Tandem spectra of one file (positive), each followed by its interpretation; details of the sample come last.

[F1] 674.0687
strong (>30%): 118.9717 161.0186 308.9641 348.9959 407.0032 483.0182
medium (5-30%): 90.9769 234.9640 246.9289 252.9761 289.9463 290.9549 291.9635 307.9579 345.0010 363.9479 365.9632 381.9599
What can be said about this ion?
Likely inorganic or metal-containing ion. Estimated probability 0.80. It comes off at 1.5 min.

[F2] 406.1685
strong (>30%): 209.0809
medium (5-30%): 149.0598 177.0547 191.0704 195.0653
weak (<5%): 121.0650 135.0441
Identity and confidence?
Formula candidates: C21H28NO5S+ (score 0.86, explains 94%). If right, neutral C21H27NO5S, [M+H]+. Under C21H28NO5S+: main product ions: 209.0809 C11H13O4+, 195.0653 C10H11O4+, 191.0704 C11H11O3+, 177.0547 C10H9O3+, 149.0598 C9H9O2+. It comes off at 2.9 min.

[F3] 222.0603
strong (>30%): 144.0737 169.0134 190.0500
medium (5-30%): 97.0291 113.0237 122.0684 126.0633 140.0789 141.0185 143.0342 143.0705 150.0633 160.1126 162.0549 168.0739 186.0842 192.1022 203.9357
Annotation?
Ion formula C7H12NO7+; adduct and structure open. This scan alone may not settle the call. Some main peaks are unassigned, so the spectrum may be mixed. It comes off at 1.6 min.

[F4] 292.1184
strong (>30%): 206.0813 [C11H12NO3+ (loss of C4H6O2)] 292.1182 [precursor]
medium (5-30%): 87.0447 [C4H7O2+] 174.0551 [C10H8NO2+] 202.1591
weak (<5%): 90.9483 145.9660 146.0599 [C9H8NO+] 147.0681 188.0708 [C11H10NO2+] 230.1544 232.9279 277.0949
Annotation?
Ion formula probably C15H18NO5+. Estimated probability 0.50. It comes off at 1.7 min.

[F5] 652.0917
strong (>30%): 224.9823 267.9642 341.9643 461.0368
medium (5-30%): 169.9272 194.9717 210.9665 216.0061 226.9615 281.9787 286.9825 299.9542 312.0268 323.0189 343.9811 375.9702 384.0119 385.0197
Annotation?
Likely inorganic or metal-containing ion. Estimated probability 0.80. It comes off at 1.5 min.

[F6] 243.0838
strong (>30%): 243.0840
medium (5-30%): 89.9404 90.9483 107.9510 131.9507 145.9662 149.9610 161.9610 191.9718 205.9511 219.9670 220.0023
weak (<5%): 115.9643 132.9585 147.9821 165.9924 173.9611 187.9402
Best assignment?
Ion formula C9H16NaO6+; adduct and structure open. This ion alone may not settle the call. It comes off at 1.6 min.

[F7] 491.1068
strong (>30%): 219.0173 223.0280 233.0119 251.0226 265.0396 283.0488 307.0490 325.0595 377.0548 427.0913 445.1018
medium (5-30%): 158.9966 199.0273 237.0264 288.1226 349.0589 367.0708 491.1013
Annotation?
Likely metal adduct ion. Estimated probability 0.52. It comes off at 3.1 min.

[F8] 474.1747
strong (>30%): 232.0969 [C13H14NO3+] 234.1125 [C13H16NO3+] 474.1761 [precursor]
medium (5-30%): 132.0445 [C8H6NO+] 188.0708 [C11H10NO2+] 218.0812 [C12H12NO3+] 220.0968 [C12H14NO3+] 233.1045 424.1392 [C23H22NO7+ (loss of CH6O2)] 456.1652 [C24H26NO8+ (loss of H2O)]
weak (<5%): 150.0551 [C8H8NO2+] 202.0858 219.0891 396.1444 [C22H22NO6+ (loss of C2H6O3)]
Annotation?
Ion formula probably C24H28NO9+. Estimated probability 0.53. It comes off at 2.5 min.

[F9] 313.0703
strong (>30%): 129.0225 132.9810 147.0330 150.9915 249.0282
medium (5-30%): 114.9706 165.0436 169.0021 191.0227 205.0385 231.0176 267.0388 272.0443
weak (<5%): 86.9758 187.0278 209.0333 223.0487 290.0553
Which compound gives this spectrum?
Reads as calcium adduct ion (CaC11H17N2O6+). Estimated probability 0.66. It comes off at 1.5 min.

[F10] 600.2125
strong (>30%): 177.0549 [C10H9O3+] 191.0704 [C11H11O3+] 192.0739 193.0744 209.0808 [C11H13O4+] 210.0840
medium (5-30%): 149.0601 [C9H9O2+] 150.0633 159.0445 [C10H7O2+] 160.0479 178.0588 179.0603 194.0778 195.0651 [C10H11O4+] 196.0688 197.0707 211.0863 212.0900
Identity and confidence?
Ion formula C23H38NO17+; adduct and structure open. Likely class: Prenol lipids. This scan alone may not settle the call. Estimated probability 0.93. It comes off at 2.9 min.

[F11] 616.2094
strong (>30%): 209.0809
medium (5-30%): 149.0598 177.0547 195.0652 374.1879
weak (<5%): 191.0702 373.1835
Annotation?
Not annotated. It comes off at 2.8 min.

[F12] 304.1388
strong (>30%): 124.0760 [C7H10NO+] 142.0865 [C7H12NO2+]
medium (5-30%): 159.1130 185.0919
weak (<5%): 111.1173 187.1079 191.0498 208.8842 226.8939 286.1385
Identity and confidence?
Ion C13H22NO7+, likely [M+H]+ of C13H21NO7; structure open. Estimated probability 0.73. It comes off at 1.5 min.

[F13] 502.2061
strong (>30%): 232.0706 [C11H13NaO4+•] 502.2049 [precursor]
medium (5-30%): 143.1432 [C9H19O+] 163.0752 [C10H11O2+] 233.0787 [C11H14NaO4+] 262.1054 [C12H17NNaO4+] 292.1155 [C13H19NNaO5+]
weak (<5%): 83.0863 [C6H11+] 85.0291 164.0788 217.0471 [C10H10NaO4+] 248.0898 [C11H15NNaO4+] 274.1054 278.1022 [C14H16NO5+] 309.0007 411.0328 452.1341 458.1372
What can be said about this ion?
Ion C24H33NNaO9+, likely [M+Na]+ of C24H33NO9; structure open. Estimated probability 0.72. It comes off at 3.1 min.
Ranked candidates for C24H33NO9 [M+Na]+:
- COc1cc(C(NCCO)C(CO)Oc2c(OC)cc(C=CCO)cc2OC)cc(OC)c1O (in silico) 16%
- not listed 84%

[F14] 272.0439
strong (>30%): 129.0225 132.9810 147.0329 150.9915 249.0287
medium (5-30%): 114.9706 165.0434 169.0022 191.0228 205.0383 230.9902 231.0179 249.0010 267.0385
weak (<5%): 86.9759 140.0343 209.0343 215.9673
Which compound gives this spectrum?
Reads as calcium adduct ion (CaC9H14NO6+). Estimated probability 0.72. It comes off at 1.6 min.

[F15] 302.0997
strong (>30%): 258.1099 [C13H17NNaO3+ (loss of CO2)] 302.0997 [precursor]
medium (5-30%): 86.0970 [C5H12N+] 171.1500 194.9408 217.9565 230.0793 [C11H13NNaO3+ (loss of C3H4O2)] 237.9085 240.0996 [C13H15NNaO2+ (loss of CH2O3)]
weak (<5%): 84.9603 166.9462 199.1798 206.8876 212.9524 255.9187 278.8696
Best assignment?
Ion C14H17NNaO5+, likely [M+Na]+ of C14H17NO5; structure open. Estimated probability 0.70. It comes off at 2.4 min.

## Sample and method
Species: Stachytarpheta cayennensis
Mass spectrometer: Q Exactive
Latitude and longitude as deposited: 21.64 N, 158.06 W
Method: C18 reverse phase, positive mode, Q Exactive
Extract: methanol-water (4:1)
Material: plant
Data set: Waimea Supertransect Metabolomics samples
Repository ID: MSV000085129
